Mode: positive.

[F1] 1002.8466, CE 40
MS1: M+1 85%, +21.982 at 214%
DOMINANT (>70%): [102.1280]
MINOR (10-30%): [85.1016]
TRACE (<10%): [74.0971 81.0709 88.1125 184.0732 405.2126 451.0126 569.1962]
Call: By mass alone: 102.1280 C6H16N+, 88.1125 C5H14N+, 85.1016 C6H13+. RT = 15.3 min

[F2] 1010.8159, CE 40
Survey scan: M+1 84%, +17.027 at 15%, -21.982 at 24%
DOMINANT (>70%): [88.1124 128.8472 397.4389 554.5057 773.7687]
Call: Tentative composition C66H108NO6+. RT = 15.3 min

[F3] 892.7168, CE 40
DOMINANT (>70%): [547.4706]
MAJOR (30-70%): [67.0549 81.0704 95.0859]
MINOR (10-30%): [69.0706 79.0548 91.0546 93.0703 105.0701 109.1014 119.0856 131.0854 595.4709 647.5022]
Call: By mass alone: 131.0854 C10H11+, 119.0856 C9H11+, 109.1014 C8H13+, 105.0701 C8H9+, 95.0859 C7H11+, 93.0703 C7H9+, 91.0546 C7H7+, 81.0704 C6H9+, 79.0548 C6H7+, 69.0706 C5H9+, 67.0549 C5H7+. Often a marker: 91.0546 (benzyl or tropylium); isomers are possible. The spectrum may be mixed. RT = 15.3 min

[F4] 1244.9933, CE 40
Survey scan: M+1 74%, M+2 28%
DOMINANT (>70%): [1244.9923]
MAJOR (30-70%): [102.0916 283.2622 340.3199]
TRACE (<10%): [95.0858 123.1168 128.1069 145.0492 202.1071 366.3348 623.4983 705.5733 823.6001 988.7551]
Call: By mass alone: 123.1168 C9H15+, 95.0858 C7H11+. RT = 15.3 min

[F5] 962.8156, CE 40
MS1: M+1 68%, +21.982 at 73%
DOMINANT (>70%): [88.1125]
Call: Tentative composition C62H108NO6+. Estimated probability 0.79. RT = 15.3 min

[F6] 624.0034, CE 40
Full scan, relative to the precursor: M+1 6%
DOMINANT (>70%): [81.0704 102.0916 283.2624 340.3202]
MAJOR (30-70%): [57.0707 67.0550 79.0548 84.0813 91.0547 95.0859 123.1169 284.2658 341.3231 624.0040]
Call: By mass alone: 123.1169 C9H15+, 95.0859 C7H11+, 91.0547 C7H7+, 84.0813 C5H10N+, 81.0704 C6H9+, 79.0548 C6H7+, 67.0550 C5H7+, 57.0707 C4H9+. Often a marker: 91.0547 (benzyl or tropylium), 84.0813 (lysine or pipecolate immonium); isomers are possible. RT = 15.3 min

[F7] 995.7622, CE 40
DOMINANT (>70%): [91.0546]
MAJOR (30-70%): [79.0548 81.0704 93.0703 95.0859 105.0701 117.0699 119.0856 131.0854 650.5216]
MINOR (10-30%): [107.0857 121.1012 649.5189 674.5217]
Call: By mass alone: 131.0854 C10H11+, 121.1012 C9H13+, 119.0856 C9H11+, 117.0699 C9H9+, 107.0857 C8H11+, 105.0701 C8H9+, 95.0859 C7H11+, 93.0703 C7H9+, 91.0546 C7H7+, 81.0704 C6H9+, 79.0548 C6H7+. Often a marker: 91.0546 (benzyl or tropylium); isomers are possible. The spectrum may be mixed. RT = 15.3 min

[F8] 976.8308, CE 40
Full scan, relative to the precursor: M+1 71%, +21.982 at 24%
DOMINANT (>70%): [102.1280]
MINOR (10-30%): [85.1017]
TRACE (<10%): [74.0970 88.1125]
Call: Tentative composition C63H110NO6+. Estimated probability 0.83. RT = 15.3 min.
Peak formulas, by exact mass: 85.1017: C6H13+

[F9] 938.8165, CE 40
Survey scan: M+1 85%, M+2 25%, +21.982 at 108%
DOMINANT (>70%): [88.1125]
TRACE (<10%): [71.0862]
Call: Tentative composition C60H108NO6+. Class: Glycerolipids. Estimated probability 0.88. RT = 15.3 min

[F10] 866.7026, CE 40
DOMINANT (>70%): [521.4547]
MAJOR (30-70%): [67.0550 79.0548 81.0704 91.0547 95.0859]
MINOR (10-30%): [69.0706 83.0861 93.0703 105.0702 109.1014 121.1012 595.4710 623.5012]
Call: By mass alone: 121.1012 C9H13+, 109.1014 C8H13+, 105.0702 C8H9+, 95.0859 C7H11+, 93.0703 C7H9+, 91.0547 C7H7+, 83.0861 C6H11+, 81.0704 C6H9+, 79.0548 C6H7+, 69.0706 C5H9+, 67.0550 C5H7+. Often a marker: 91.0547 (benzyl or tropylium); isomers are possible. The spectrum may be mixed. RT = 15.3 min

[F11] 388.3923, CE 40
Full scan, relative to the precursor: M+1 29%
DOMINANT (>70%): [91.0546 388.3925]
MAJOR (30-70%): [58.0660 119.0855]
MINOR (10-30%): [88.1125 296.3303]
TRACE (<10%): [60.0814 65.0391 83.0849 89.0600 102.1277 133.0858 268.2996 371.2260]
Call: Likely N-Benzyldimethylstearyl ammonium, CCCCCCCCCCCCCCCCCC[N+](C)(C)Cc1ccccc1 or a close isomer (C27H50N, [M]+). Class: Benzene and substituted derivatives. Estimated probability 0.80. RT = 15.3 min.
Candidates for C27H50N [M]+, with the chance of each: 0.80 N-Benzyldimethylstearyl ammonium, CCCCCCCCCCCCCCCCCC[N+](C)(C)Cc1ccccc1 | 0.12 hexadecyl-dimethyl-(1-phenylpropan-2-yl)azanium, CCCCCCCCCCCCCCCC[N+](C)(C)C(C)Cc1ccccc1 | 0.08 not listed
Peak formulas, by exact mass: 58.0660: C3H8N+ | 60.0814: C3H10N+ | 88.1125: C5H14N+ | 91.0546: C7H7+ | 102.1277: C6H16N+ | 119.0855: C9H11+ | 296.3303: C20H42N+ (loss of C7H8) | 388.3925: C27H50N+ (precursor)

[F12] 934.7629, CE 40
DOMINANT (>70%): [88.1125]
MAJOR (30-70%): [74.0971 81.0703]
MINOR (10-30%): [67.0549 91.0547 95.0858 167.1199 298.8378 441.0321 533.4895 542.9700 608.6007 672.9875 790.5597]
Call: By mass alone: 95.0858 C7H11+, 91.0547 C7H7+, 88.1125 C5H14N+, 81.0703 C6H9+, 74.0971 C4H12N+, 67.0549 C5H7+. Often a marker: 91.0547 (benzyl or tropylium); isomers are possible. The spectrum may be mixed. RT = 15.3 min

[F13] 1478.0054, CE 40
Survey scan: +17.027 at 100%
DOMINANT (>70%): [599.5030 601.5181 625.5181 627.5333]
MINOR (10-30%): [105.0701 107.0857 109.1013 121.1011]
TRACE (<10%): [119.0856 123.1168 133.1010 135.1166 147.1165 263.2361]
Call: Composition C83H147O17P2+; not identified further. Some main peaks are unassigned, so the spectrum may be mixed. RT = 15.3 min

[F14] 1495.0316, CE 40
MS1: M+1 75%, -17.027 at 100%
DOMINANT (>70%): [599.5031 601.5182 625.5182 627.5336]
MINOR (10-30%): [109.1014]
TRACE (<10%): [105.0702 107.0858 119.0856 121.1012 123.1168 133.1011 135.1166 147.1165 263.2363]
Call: Tentative composition C83H150NO17P2+. Some main peaks are unassigned, so the spectrum may be mixed. RT = 15.3 min

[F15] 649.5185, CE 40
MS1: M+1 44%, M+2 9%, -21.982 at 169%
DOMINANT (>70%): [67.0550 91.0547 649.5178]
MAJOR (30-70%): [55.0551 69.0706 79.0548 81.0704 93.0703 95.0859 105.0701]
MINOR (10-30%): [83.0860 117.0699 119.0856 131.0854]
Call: Likely formula C43H70O5 ([M+H-H2O]+, ion C43H69O4+). Class: Glycerolipids. Estimated probability 0.88. RT = 15.3 min.
Peak formulas, by exact mass: 55.0551: C4H7+ | 67.0550: C5H7+ | 69.0706: C5H9+ | 79.0548: C6H7+ | 81.0704: C6H9+ | 83.0860: C6H11+ | 91.0547: C7H7+ | 93.0703: C7H9+ | 95.0859: C7H11+ | 105.0701: C8H9+ | 117.0699: C9H9+ | 119.0856: C9H11+ | 131.0854: C10H11+ | 649.5178: C43H69O4+ (precursor)

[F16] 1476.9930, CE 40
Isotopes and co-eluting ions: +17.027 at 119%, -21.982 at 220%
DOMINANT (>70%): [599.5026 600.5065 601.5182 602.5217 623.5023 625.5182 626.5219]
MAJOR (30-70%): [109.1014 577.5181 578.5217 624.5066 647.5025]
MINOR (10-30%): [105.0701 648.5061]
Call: Tentative composition C81H146NaO17P2+. What was isolated is the M+1 isotope of that ion. RT = 15.3 min

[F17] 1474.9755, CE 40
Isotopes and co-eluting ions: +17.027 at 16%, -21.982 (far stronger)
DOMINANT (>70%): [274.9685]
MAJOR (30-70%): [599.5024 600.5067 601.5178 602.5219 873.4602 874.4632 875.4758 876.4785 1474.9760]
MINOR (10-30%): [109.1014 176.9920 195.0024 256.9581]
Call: Composition C81H144NaO17P2+; not identified further. What was isolated is the M+1 isotope of that ion. RT = 15.3 min

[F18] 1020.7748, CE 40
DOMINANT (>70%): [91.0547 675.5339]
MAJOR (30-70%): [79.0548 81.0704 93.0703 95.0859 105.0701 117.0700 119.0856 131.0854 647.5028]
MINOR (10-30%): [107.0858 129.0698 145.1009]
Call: By mass alone: 145.1009 C11H13+, 131.0854 C10H11+, 129.0698 C10H9+, 119.0856 C9H11+, 117.0700 C9H9+, 107.0858 C8H11+, 105.0701 C8H9+, 95.0859 C7H11+, 93.0703 C7H9+, 91.0547 C7H7+, 81.0704 C6H9+, 79.0548 C6H7+. Often a marker: 91.0547 (benzyl or tropylium); isomers are possible. The spectrum may be mixed. RT = 15.3 min

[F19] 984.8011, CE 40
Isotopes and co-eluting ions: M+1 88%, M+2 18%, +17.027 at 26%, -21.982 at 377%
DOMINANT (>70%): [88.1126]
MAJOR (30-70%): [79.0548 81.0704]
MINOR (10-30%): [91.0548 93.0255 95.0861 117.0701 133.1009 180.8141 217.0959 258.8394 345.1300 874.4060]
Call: Tentative composition C64H106NO6+. Estimated probability 0.65. RT = 15.3 min.
Peak formulas, by exact mass: 79.0548: C6H7+ | 81.0704: C6H9+ | 91.0548: C7H7+ | 95.0861: C7H11+ | 117.0701: C9H9+ | 133.1009: C10H13+ | 345.1300: C26H17O+

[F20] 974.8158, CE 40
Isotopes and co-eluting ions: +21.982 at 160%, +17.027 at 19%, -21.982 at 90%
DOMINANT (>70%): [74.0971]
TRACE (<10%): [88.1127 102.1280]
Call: Tentative composition C63H108NO6+. Class: Glycerolipids. Estimated probability 0.79. RT = 15.3 min

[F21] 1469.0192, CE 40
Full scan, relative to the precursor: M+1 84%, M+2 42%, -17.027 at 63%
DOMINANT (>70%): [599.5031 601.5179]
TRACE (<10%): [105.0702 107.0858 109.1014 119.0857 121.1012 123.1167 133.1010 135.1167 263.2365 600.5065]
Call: Composition C81H148NO17P2+; not identified further. Some main peaks are unassigned, so the spectrum may be mixed. RT = 15.3 min

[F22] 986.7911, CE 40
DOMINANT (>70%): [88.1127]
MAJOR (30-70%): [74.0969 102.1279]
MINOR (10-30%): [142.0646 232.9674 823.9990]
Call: By mass alone: 102.1279 C6H16N+, 88.1127 C5H14N+, 74.0969 C4H12N+. The spectrum may be mixed. RT = 15.3 min

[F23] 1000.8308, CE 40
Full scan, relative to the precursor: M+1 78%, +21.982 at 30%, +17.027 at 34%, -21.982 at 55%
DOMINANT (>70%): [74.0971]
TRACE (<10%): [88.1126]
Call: Tentative composition C65H110NO6+. A better scan would help confirm this. Estimated probability 0.79. RT = 15.4 min

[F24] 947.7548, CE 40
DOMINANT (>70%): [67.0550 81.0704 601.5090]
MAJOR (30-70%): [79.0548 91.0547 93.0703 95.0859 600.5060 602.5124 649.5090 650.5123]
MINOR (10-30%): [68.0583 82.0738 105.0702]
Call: By mass alone: 105.0702 C8H9+, 95.0859 C7H11+, 93.0703 C7H9+, 91.0547 C7H7+, 81.0704 C6H9+, 79.0548 C6H7+, 67.0550 C5H7+. Often a marker: 91.0547 (benzyl or tropylium); isomers are possible. The spectrum may be mixed. RT = 15.4 min

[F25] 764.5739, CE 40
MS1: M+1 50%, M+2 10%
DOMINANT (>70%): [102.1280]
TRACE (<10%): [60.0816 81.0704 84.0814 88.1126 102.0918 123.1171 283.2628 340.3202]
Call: By mass alone: 102.1280 C6H16N+, 60.0816 C3H10N+. RT = 15.4 min

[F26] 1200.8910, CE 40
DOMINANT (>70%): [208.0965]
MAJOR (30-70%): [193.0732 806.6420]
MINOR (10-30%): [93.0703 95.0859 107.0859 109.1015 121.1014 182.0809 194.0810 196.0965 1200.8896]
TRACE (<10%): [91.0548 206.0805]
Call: By mass alone: 121.1014 C9H13+, 109.1015 C8H13+, 107.0859 C8H11+, 95.0859 C7H11+, 93.0703 C7H9+, 91.0548 C7H7+. RT = 15.4 min

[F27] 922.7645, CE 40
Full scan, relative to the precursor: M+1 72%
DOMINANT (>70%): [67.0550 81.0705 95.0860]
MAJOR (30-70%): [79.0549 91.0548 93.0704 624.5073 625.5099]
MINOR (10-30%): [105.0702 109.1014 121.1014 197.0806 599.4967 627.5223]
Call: By mass alone: 121.1014 C9H13+, 109.1014 C8H13+, 105.0702 C8H9+, 95.0860 C7H11+, 93.0704 C7H9+, 91.0548 C7H7+, 81.0705 C6H9+, 79.0549 C6H7+, 67.0550 C5H7+. Often a marker: 91.0548 (benzyl or tropylium); isomers are possible. RT = 15.4 min

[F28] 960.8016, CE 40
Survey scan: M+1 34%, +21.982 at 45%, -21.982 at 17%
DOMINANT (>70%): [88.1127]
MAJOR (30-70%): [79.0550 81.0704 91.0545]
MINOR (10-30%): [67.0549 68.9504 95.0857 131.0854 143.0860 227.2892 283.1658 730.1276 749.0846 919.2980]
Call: Tentative composition C62H106NO6+. Estimated probability 0.73. RT = 15.4 min.
Peak formulas, by exact mass: 67.0549: C5H7+ | 79.0550: C6H7+ | 81.0704: C6H9+ | 91.0545: C7H7+ | 95.0857: C7H11+ | 131.0854: C10H11+ | 143.0860: C11H11+

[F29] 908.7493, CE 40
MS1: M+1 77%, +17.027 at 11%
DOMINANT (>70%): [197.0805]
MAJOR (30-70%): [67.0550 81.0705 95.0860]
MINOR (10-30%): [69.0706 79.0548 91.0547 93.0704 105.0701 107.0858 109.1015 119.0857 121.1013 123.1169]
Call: By mass alone: 123.1169 C9H15+, 121.1013 C9H13+, 119.0857 C9H11+, 109.1015 C8H13+, 107.0858 C8H11+, 105.0701 C8H9+, 95.0860 C7H11+, 93.0704 C7H9+, 91.0547 C7H7+, 81.0705 C6H9+, 79.0548 C6H7+, 69.0706 C5H9+, 67.0550 C5H7+. Often a marker: 91.0547 (benzyl or tropylium); isomers are possible. RT = 15.4 min

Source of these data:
Sample origin: Mus musculus
Mass spectrometer: Thermo Q Exactive Plus Orbitrap
Sample metadata: time: 3 days post-surgery; method: positive ion mode, reversed phase C18; treatment: transverse aortic constriction; material: heart; genotype: Fgf21 floxed control (wild type); sample source: Heart
Project: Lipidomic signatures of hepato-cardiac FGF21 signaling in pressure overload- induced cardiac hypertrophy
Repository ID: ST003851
